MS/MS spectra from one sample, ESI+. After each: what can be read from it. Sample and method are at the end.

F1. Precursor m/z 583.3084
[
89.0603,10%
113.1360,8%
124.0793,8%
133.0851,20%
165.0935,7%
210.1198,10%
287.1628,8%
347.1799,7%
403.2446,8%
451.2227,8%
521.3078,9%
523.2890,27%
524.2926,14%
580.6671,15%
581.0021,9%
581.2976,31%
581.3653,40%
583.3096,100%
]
Losses from the precursor: C2H4O2 to 523.2890, C6H12O6 to 403.2446. By mass alone: 89.0603 C4H9O2+. Commonly read as 89.0603 (polyethylene glycol unit), though other structures fit. tR 370 s.

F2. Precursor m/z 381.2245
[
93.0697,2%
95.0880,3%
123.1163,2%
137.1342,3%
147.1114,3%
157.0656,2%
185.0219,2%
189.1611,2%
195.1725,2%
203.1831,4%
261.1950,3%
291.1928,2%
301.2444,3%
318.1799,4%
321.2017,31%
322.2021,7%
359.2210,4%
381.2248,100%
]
Best ion formula, uncertain: C19H34NaO6+. tR 370 s.
Assigned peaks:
93.0697 C7H9+
123.1163 C9H15+
195.1725 C11H24NaO+
291.1928 C16H28NaO3+
321.2017 C17H30NaO4+
381.2248 C19H34NaO6+ precursor

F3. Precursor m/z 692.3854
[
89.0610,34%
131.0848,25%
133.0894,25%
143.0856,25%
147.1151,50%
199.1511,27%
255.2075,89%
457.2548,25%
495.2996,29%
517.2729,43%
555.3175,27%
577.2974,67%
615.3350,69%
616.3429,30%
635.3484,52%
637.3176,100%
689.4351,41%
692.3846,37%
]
Best ion formula, uncertain: C33H58NO14+. This scan alone may not settle the call. tR 368 s.

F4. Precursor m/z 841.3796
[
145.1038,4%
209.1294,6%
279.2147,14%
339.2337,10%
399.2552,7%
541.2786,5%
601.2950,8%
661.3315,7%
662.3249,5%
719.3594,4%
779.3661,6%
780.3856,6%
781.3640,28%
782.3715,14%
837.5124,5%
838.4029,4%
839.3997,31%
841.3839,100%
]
Best ion formula, uncertain: C41H54N8NaO10+. This scan alone may not settle the call. tR 365 s.
Assigned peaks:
339.2337 C12H31N6O5+
841.3839 C41H54N8NaO10+ precursor

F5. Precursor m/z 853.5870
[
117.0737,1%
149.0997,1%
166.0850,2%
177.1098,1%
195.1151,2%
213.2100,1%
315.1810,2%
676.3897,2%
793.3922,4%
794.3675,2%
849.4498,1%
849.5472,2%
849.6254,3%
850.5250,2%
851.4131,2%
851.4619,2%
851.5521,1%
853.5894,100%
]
Best ion formula, uncertain: C42H86NaO15+. Another ion of the same compound would help confirm this. tR 367 s.

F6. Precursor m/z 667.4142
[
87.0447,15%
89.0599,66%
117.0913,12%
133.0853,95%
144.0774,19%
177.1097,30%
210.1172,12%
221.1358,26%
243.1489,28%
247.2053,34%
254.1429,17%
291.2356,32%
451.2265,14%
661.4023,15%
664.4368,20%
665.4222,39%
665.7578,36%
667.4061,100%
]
By mass alone: 117.0913 C6H13O2+, 89.0599 C4H9O2+, 87.0447 C4H7O2+. Commonly read as 89.0599 (polyethylene glycol unit), though other structures fit. tR 372 s.

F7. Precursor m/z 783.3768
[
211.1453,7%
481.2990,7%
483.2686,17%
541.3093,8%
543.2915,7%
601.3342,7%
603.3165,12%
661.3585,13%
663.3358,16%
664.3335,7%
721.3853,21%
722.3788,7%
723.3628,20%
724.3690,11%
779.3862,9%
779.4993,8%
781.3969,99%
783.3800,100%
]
Unknown. tR 367 s.

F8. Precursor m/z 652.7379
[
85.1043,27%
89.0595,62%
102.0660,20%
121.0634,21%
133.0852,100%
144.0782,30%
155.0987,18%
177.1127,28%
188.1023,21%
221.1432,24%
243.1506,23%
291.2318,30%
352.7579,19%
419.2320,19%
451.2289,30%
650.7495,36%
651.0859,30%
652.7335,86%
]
By mass alone: 89.0595 C4H9O2+. Commonly read as 89.0595 (polyethylene glycol unit), though other structures fit. tR 371 s.

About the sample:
Source: Homo sapiens
Instrument: maXis
Study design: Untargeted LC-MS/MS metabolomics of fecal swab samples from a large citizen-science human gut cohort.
Sample: clinical group: healthy; extract: 90% ethanol, resuspended in 50% methanol; material: feces
Project: AmericanGut3K dataset
